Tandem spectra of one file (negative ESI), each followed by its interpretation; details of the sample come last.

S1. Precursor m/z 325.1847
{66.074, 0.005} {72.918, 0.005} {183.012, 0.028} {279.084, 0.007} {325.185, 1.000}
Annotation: Tentative composition C18H29O3S-. Confidence 0.51.
Chance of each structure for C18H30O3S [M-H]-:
  Dodecylbenzenesulfonic acid, CCCCCCCCCCCCc1ccc(S(=O)(=O)O)cc1: 30%
  none of these: 70%

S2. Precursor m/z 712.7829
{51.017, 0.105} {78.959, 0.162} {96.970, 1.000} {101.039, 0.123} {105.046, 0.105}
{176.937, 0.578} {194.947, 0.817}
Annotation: Unassigned.

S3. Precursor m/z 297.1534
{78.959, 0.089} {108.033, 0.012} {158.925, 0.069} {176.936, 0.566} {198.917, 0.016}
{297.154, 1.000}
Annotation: Likely inorganic or metal-containing ion. Confidence 0.80.

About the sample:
Source: Homo sapiens
Acquired on: Thermo Q Exactive Orbitrap
Preparation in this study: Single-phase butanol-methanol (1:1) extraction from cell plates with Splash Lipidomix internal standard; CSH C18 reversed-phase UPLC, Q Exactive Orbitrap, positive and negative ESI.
Sample: strain: LNCaP AI; material: LNCaP AI cells; extract: butanol-methanol (1:1); method: negative polarity, reversed-phase C18; chromatography: Reversed phase; Acquity CSH C18 (100 x 2.1mm, 1.7um)
Title: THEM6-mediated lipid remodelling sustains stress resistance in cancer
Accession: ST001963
